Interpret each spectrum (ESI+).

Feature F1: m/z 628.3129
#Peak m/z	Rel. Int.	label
628.3126	100	C27H46N7O8S+ (precursor)
244.1656	75	C11H22N3O3+
104.0528	54	C4H10NS+
314.1165	39
129.1022	33	C6H13N2O+
147.1128	30	C6H15N2O2+
226.1552	26	C11H20N3O2+
84.0809	26	C5H10N+
130.0863	14	C6H12NO2+
101.1074	7	C5H13N2+
209.1287	5	C11H17N2O2+
238.1187	5	C11H16N3O3+
315.2016	5
141.1022	4	C7H13N2O+
385.1539	4	C16H25N4O5S+
169.0981	3	C8H13N2O2+
Assignment: C27H46N7O8S+; most likely C27H45N7O8S as [M+H]+. No structure assigned. Class: Polypeptides. Estimated probability 0.88. Elutes at 85 s.
Chance of each structure for C27H45N7O8S [M+H]+: CSCCC(NC(=O)C(C)NC(=O)C1CCC(=O)N1)C(=O)NC(C)C(=O)N1CCCC1C(=O)NC(CCCCN)C(=O)O (in silico), p=0.14; not listed, p=0.86

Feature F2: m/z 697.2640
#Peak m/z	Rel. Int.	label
697.2657	100	C27H42N6NaO14+ (precursor)
453.1957	43
324.1525	36
568.2211	21	C22H35N5NaO11+
233.1292	14
261.1237	12	C14H17N2O3+
679.2557	12	C27H40N6NaO13+
219.1105	10	C10H16N2NaO2+
376.1872	7
267.0592	7
354.1278	5
306.1422	5	C13H21N3NaO4+
278.1474	5	C12H21N3NaO3+
550.2116	4
237.1218	4	C10H18N2NaO3+
262.1523	3	C12H21N3NaO2+
225.0843	2	C8H14N2NaO4+
116.0706	2	C5H10NO2+
128.0316	2	C3H7NNaO3+
136.0754	2	C8H10NO+
439.1823	2
207.0741	2	C8H12N2NaO3+
435.1820	2
Assignment: C27H42N6NaO14+; most likely C27H42N6O14 as [M+Na]+. No structure assigned. Estimated probability 0.73. Elutes at 84 s.

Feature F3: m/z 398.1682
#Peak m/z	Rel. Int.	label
398.1687	100	C19H25N3NaO5+ (precursor)
301.1154	77	C14H18N2NaO4+
204.0630	19	C9H11NNaO3+
138.0527	18	C5H9NNaO2+
214.0476	12	C10H9NNaO3+
Assignment: Tentatively Pro-Tyr-Pro, O=C(NC(Cc1ccc(O)cc1)C(=O)N1CCCC1C(=O)O)C1CCCN1 or a related isomer (C19H25N3O5, [M+Na]+). Estimated probability 0.66. Elutes at 83 s.
Chance of each structure for C19H25N3O5 [M+Na]+: Pro-Tyr-Pro, O=C(NC(Cc1ccc(O)cc1)C(=O)N1CCCC1C(=O)O)C1CCCN1, p=0.66; not listed, p=0.34

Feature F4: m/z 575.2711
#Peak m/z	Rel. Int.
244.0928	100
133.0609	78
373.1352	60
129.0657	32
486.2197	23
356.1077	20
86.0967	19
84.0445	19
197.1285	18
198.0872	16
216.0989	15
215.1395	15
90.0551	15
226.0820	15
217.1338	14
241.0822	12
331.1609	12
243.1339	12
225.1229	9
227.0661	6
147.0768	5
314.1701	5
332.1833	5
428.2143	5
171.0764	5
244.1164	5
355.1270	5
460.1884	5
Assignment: By mass alone: 171.0764 C7H11N2O3+, 147.0768 C5H11N2O3+, 129.0657 C5H9N2O2+, 90.0551 C3H8NO2+, 86.0967 C5H12N+, 84.0445 C4H6NO+. Tentative formulas, best first: C28H39N4O9+ (score 0.13, explains 95%). Elutes at 73 s.

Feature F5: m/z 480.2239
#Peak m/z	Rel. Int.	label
188.0706	100	C11H10NO2+
259.1077	44	C14H15N2O3+
205.0971	28	C11H13N2O2+
146.0602	21	C9H8NO+
231.1132	21	C13H15N2O2+
120.0808	18	C8H10N+
276.1338	12	C14H18N3O3+
144.0808	5	C10H10N+
Assignment: Tentatively NC(=O)CCC(N)C(=O)NC(Cc1ccccc1)C(=O)NC(Cc1c[nH]c2ccccc12)C(=O)O or a related isomer (C25H29N5O5, [M+H]+). Estimated probability 0.52. Elutes at 74 s.
Chance of each structure: NC(=O)CCC(N)C(=O)NC(Cc1ccccc1)C(=O)NC(Cc1c[nH]c2ccccc12)C(=O)O as [M+H]+, p=0.41; O=C(CCC1NC(=O)C(Cc2ccccc2)NC1=O)NC(Cc1c[nH]c2ccccc12)C(=O)O as [M+NH4]+, p=0.06; not listed, p=0.53

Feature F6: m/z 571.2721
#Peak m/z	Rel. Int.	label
187.1077	100	C8H15N2O3+
268.0927	32	C11H14N3O5+
367.1616	16	C16H23N4O6+
286.1031	15	C11H16N3O6+
185.0556	8	C7H9N2O4+
240.0980	6	C10H14N3O4+
339.1668	5	C15H23N4O5+
Assignment: C24H39N6O10+; most likely C24H38N6O10 as [M+H]+. No structure assigned. Estimated probability 0.83. Elutes at 86 s.

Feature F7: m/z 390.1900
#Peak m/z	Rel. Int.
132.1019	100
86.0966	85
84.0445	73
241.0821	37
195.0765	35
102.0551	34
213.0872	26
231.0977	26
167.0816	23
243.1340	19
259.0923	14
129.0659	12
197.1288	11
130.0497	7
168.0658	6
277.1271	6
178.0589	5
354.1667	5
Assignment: By mass alone: 168.0658 C8H10NO3+, 167.0816 C8H11N2O2+, 132.1019 C6H14NO2+, 130.0497 C5H8NO3+, 129.0659 C5H9N2O2+, 102.0551 C4H8NO2+, 86.0966 C5H12N+, 84.0445 C4H6NO+. Elutes at 84 s.

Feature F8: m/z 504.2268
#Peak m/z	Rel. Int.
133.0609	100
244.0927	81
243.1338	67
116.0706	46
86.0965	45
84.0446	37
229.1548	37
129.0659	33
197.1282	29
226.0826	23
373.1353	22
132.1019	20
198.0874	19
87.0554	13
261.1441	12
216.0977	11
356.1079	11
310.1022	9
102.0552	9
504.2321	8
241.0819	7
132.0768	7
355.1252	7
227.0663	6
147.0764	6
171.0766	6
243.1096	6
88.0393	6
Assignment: By mass alone: 171.0766 C7H11N2O3+, 147.0764 C5H11N2O3+, 132.1019 C6H14NO2+, 129.0659 C5H9N2O2+, 116.0706 C5H10NO2+, 102.0552 C4H8NO2+, 88.0393 C3H6NO2+, 87.0554 C3H7N2O+, 86.0965 C5H12N+, 84.0446 C4H6NO+. Elutes at 78 s.

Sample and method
Organisms in the study include: Pseudomonas, Bacillus
MS platform: Q Exactive
Time: 24 hours
Medium: LB
Study: Pseud Bac timecourse
